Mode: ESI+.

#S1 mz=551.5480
267.279 <20%> = C17H35N2+
268.263 <84%> = C17H34NO+
281.295 <24%> = C18H37N2+
282.279 <98%> = C18H36NO+
285.290 <29%> = C17H37N2O+
295.311 <24%> = C19H39N2+
296.294 <100%> = C19H38NO+
299.305 <35%> = C18H39N2O+
309.326 <22%> = C20H41N2+
310.310 <86%> = C20H40NO+
313.321 <35%> = C19H41N2O+
327.336 <28%> = C20H43N2O+
What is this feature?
Tentatively N-[2-(hexadecanoylamino)ethyl]heptadecanamide, CCCCCCCCCCCCCCCCC(=O)NCCNC(=O)CCCCCCCCCCCCCCC or a related isomer (C35H70N2O2, [M+H]+). Likely class: Fatty Acyls. It comes off at 58.1 min.
Candidates for C35H70N2O2 [M+H]+, with the chance of each: N-[2-(hexadecanoylamino)ethyl]heptadecanamide, CCCCCCCCCCCCCCCCC(=O)NCCNC(=O)CCCCCCCCCCCCCCC, p=57% | N-[3-(hexadecanoylamino)propyl]hexadecanamide, CCCCCCCCCCCCCCCC(=O)NCCCNC(=O)CCCCCCCCCCCCCCC, p=8% | none of these, p=35%

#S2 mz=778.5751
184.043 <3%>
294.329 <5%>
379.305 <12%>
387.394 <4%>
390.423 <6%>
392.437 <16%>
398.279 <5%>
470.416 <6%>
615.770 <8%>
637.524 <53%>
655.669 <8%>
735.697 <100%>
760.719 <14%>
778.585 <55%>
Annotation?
Best ion formula, uncertain: C45H81NO7P+. This scan alone may not settle the call. It comes off at 59.2 min.

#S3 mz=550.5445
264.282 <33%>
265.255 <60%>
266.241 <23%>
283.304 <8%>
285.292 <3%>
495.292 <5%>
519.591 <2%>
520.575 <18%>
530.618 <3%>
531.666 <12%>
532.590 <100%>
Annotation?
Best ion formula, uncertain: C36H70NO2+. The selected precursor is its M+2 isotope peak. It comes off at 58.5 min.

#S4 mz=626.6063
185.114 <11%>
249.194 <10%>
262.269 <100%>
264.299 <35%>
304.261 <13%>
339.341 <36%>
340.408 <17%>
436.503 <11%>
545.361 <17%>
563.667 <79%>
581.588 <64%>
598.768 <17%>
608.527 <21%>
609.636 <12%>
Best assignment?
Best ion formula, uncertain: C39H80NO4+. This scan alone may not settle the call. It comes off at 58.7 min.

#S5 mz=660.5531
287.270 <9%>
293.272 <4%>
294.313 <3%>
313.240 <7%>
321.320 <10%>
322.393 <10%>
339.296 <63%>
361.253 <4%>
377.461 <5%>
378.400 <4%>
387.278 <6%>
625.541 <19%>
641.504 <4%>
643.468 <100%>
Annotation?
Ion formula C41H74NO5+; adduct and structure open. This scan alone may not settle the call. Much of the strong signal is not assigned to this ion. It comes off at 58.8 min.

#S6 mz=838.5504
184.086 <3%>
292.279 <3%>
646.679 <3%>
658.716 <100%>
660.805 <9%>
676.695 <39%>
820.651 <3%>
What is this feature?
Best ion formula, uncertain: C46H79NO10P+. The selected precursor is its M+2 isotope peak. It comes off at 58.8 min.

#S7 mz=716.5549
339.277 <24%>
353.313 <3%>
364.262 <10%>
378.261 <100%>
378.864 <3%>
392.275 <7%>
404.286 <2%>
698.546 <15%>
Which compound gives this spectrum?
Ion formula C40H79NO7P+; adduct and structure open. This scan alone may not settle the call. It comes off at 58.6 min.

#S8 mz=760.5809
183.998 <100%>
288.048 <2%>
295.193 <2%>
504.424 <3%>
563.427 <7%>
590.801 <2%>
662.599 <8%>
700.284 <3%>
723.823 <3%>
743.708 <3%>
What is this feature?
Best ion formula, uncertain: C42H83NO8P+. This scan alone may not settle the call. It comes off at 59.2 min.

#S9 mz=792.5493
95.085 <6%> = C7H11+
184.073 <100%> = C5H15NO4P+
185.076 <6%>
186.078 <5%>
252.268 <4%> = C17H34N+
262.252 <32%> = C18H32N+
263.256 <30%>
264.268 <44%> = C18H34N+
265.271 <46%>
266.274 <14%>
282.279 <4%>
283.282 <5%>
341.303 <4%>
651.532 <20%>
Annotation?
Best ion formula, uncertain: C45H79NO8P+. It comes off at 58.7 min.

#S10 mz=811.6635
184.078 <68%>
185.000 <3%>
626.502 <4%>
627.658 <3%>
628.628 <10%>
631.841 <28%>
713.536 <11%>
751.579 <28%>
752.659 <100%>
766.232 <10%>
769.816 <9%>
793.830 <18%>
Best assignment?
Best ion formula, uncertain: C47H92N2O6P+. Much of the strong signal is not assigned to this ion. It comes off at 58.1 min.

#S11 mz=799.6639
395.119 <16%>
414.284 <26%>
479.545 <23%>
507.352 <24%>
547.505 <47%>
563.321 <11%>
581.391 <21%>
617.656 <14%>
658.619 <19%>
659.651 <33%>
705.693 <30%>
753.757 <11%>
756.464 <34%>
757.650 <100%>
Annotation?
Best ion formula, uncertain: C46H92N2O6P+. This scan alone may not settle the call. It comes off at 58.8 min.

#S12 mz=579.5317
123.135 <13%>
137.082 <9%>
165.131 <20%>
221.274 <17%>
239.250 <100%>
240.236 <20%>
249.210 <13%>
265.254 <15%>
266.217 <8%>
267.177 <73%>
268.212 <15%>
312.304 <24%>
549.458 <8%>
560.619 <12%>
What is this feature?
Ion formula C37H71O4+; adduct and structure open. This scan alone may not settle the call. It comes off at 59.2 min.

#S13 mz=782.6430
262.300 <2%>
589.620 <3%>
590.591 <5%>
600.550 <14%>
601.616 <30%>
602.586 <100%> = C40H76NO2+ (C6H12O6 lost)
603.666 <4%>
604.659 <9%>
618.543 <5%> = C39H72NO4+ (C7H16O4 lost)
619.661 <14%>
620.631 <45%> = C41H82NO2+ (C5H6O6 lost)
764.681 <4%>
What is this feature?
Probably HexCer 40:2;O2, C46H87NO8, as [M+H]+. This scan alone may not settle the call. It comes off at 58.3 min.

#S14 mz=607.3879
95.085 <21%> = C7H11+
96.089 <8%>
97.101 <13%> = C7H13+
109.101 <18%> = C8H13+
110.104 <7%>
111.117 <8%> = C8H15+
121.101 <8%> = C9H13+
123.117 <7%> = C9H15+
135.116 <8%> = C10H15+
265.252 <8%> = C18H33O+
266.255 <10%>
439.202 <13%> = C26H32O4P+ (C12H24 lost)
495.265 <100%> = C30H40O4P+ (C8H16 lost)
551.328 <48%> = C34H48O4P+ (C4H8 lost)
Identity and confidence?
Ion C38H56O4P+, likely [M+H]+ of C38H55O4P; structure open. It comes off at 58.4 min.
Candidates for C38H55O4P [M+H]+, with the chance of each: CC(C)(C)c1ccc(OP(=O)(Oc2ccc(C(C)(C)C)cc2C(C)(C)C)Oc2ccc(C(C)(C)C)cc2C(C)(C)C)cc1 (in silico), p=15% | (2-tert-butylphenyl) bis(2,4-ditert-butylphenyl) phosphate, CC(C)(C)c1ccc(OP(=O)(Oc2ccccc2C(C)(C)C)Oc2ccc(C(C)(C)C)cc2C(C)(C)C)c(C(C)(C)C)c1, p=6% | none of these, p=79%

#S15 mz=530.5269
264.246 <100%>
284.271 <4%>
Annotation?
Best ion formula, uncertain: C36H68NO+. This ion alone may not settle the call. It comes off at 58.5 min.

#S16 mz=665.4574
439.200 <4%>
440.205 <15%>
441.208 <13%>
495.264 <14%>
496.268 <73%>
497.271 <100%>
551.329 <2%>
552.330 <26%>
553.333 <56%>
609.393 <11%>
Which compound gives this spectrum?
Best ion formula, uncertain: C42H64O4P+. The selected precursor is its M+2 isotope peak. It comes off at 58.3 min.

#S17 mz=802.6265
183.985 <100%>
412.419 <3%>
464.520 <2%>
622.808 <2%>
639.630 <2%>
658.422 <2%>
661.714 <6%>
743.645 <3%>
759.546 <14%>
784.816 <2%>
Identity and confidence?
Best ion formula, uncertain: C45H89NO8P+. This scan alone may not settle the call. Much of the strong signal is not assigned to this ion. It comes off at 58.6 min.

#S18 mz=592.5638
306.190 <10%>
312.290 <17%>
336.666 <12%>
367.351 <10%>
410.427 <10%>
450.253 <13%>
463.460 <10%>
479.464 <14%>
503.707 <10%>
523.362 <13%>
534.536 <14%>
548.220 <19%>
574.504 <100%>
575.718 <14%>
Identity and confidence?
Ion formula C38H74NO3+; adduct and structure open. This scan alone may not settle the call. It comes off at 59.2 min.

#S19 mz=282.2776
95.085 <10%> = C7H11+ (C11H25NO lost)
97.101 <15%> = C7H13+ (C11H23NO lost)
100.076 <7%> = C5H10NO+ (C13H26 lost)
109.101 <8%> = C8H13+ (C10H23NO lost)
111.117 <10%> = C8H15+ (C10H21NO lost)
114.091 <11%> = C6H12NO+ (C12H24 lost)
121.101 <8%> = C9H13+ (C9H23NO lost)
128.107 <9%> = C7H14NO+ (C11H22 lost)
135.117 <13%> = C10H15+ (C8H21NO lost)
149.132 <11%> = C11H17+ (C7H19NO lost)
163.148 <7%>
247.241 <34%> = C18H31+ (H2O + NH3 lost)
265.252 <28%> = C18H33O+ (NH3 lost)
282.279 <100%> = C18H36NO+ precursor
Annotation?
A weak lead: FA 18:1 amide, C18H35NO, [M+H]+. It comes off at 58.1 min.

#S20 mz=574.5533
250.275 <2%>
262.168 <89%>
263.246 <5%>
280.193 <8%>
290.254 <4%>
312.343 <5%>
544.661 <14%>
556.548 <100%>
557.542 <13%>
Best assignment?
Best ion formula, uncertain: C38H72NO2+. This scan alone may not settle the call. Much of the strong signal is not assigned to this ion. It comes off at 59.2 min.

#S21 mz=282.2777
95.085 <20%> = C7H11+ (C11H25NO lost)
97.101 <31%> = C7H13+ (C11H23NO lost)
100.076 <13%> = C5H10NO+ (C13H26 lost)
109.101 <16%> = C8H13+ (C10H23NO lost)
111.117 <19%> = C8H15+ (C10H21NO lost)
114.091 <22%> = C6H12NO+ (C12H24 lost)
121.101 <16%> = C9H13+ (C9H23NO lost)
128.107 <17%> = C7H14NO+ (C11H22 lost)
135.117 <24%> = C10H15+ (C8H21NO lost)
149.132 <19%> = C11H17+ (C7H19NO lost)
163.148 <14%>
247.242 <49%> = C18H31+ (H2O + NH3 lost)
265.252 <38%> = C18H33O+ (NH3 lost)
282.279 <100%> = C18H36NO+ precursor
What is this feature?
A weak lead: FA 18:1 amide, C18H35NO, [M+H]+. It comes off at 59.1 min.

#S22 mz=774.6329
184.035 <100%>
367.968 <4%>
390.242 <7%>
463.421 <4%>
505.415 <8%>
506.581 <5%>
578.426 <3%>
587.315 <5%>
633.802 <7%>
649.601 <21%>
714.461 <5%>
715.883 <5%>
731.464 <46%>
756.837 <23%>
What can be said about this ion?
Best ion formula, uncertain: C44H89NO7P+. This scan alone may not settle the call. It comes off at 59.1 min.

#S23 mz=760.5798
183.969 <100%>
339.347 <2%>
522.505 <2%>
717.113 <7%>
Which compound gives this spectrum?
Ion formula C42H83NO8P+; adduct and structure open. This scan alone may not settle the call. Much of the strong signal is not assigned to this ion. It comes off at 58.2 min.

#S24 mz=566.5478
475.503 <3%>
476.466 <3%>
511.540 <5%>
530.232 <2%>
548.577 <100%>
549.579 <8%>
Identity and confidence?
Ion formula C36H72NO3+; adduct and structure open. This scan alone may not settle the call. Much of the strong signal is not assigned to this ion. It comes off at 58.4 min.

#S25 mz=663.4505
439.202 <14%> = C26H32O4P+
495.264 <100%> = C30H40O4P+ (C12H24 lost)
551.328 <67%> = C34H48O4P+ (C8H16 lost)
607.390 <17%> = C38H56O4P+ (C4H8 lost)
Which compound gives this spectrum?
Likely Tris(2,4-di-tert-butylphenyl)phosphate, CC(C)(C)c1ccc(OP(=O)(Oc2ccc(C(C)(C)C)cc2C(C)(C)C)Oc2ccc(C(C)(C)C)cc2C(C)(C)C)c(C(C)(C)C)c1 (C42H63O4P, [M+H]+). Likely class: Organic phosphoric acids and derivatives. It comes off at 58.3 min.
Candidates for C42H63O4P [M+H]+, with the chance of each: Tris(2,4-di-tert-butylphenyl)phosphate, CC(C)(C)c1ccc(OP(=O)(Oc2ccc(C(C)(C)C)cc2C(C)(C)C)Oc2ccc(C(C)(C)C)cc2C(C)(C)C)c(C(C)(C)C)c1, p=80% | tris(3,5-ditert-butylphenyl) phosphate, CC(C)(C)c1cc(OP(=O)(Oc2cc(C(C)(C)C)cc(C(C)(C)C)c2)Oc2cc(C(C)(C)C)cc(C(C)(C)C)c2)cc(C(C)(C)C)c1, p=4% | none of these, p=16%

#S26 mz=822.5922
91.054 <3%>
93.070 <2%>
95.085 <4%> = C7H11+
105.070 <2%>
109.101 <2%>
117.070 <2%>
119.085 <2%>
125.000 <3%>
131.085 <3%>
184.073 <100%> = C5H15NO4P+
341.304 <11%> = C21H41O3+
681.580 <26%> = C45H77O4+ (C2H8NO4P lost)
Best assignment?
Best ion formula, uncertain: C47H85NO8P+. Likely class: Glycerophospholipids. It comes off at 58.8 min.

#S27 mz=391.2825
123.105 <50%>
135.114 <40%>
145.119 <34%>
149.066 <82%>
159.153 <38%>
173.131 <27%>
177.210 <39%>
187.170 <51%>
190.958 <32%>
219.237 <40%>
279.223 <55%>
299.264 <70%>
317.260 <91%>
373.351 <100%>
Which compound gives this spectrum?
Best ion formula, uncertain: C24H39O4+. Much of the strong signal is not assigned to this ion. It comes off at 58.8 min.

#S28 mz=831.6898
184.016 <100%> = C7H7NO3P+
226.166 <3%>
281.178 <3%>
390.452 <4%>
508.445 <2%>
588.951 <4%>
643.725 <5%>
690.477 <2%>
707.531 <3%>
710.783 <4%>
716.266 <3%>
744.792 <3%>
785.386 <3%>
813.735 <16%>
What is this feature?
A weak lead: SM 42:1;O3, C47H95N2O7P, [M+H]+. This scan alone may not settle the call. It comes off at 58.6 min.

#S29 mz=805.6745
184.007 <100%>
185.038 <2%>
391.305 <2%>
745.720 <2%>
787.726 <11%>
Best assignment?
Best ion formula, uncertain: C45H94N2O7P+. This scan alone may not settle the call. It comes off at 58.5 min.

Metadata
Species: Mus musculus
Acquired on: LTQ Orbitrap Velos
Preparation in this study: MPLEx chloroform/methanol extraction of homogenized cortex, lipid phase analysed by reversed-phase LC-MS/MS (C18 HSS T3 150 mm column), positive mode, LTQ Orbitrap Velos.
This injection: time: 2 days; strain: C57BL/6J; material: brain cortex; method: LC-MS/MS lipidomics, positive mode, C18 150 mm; extract: MPLEx chloroform/methanol, lipid phase; treatment: wild-type West Nile virus
Data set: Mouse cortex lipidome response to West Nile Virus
Keywords: omics, lipidomics, WNV
Repository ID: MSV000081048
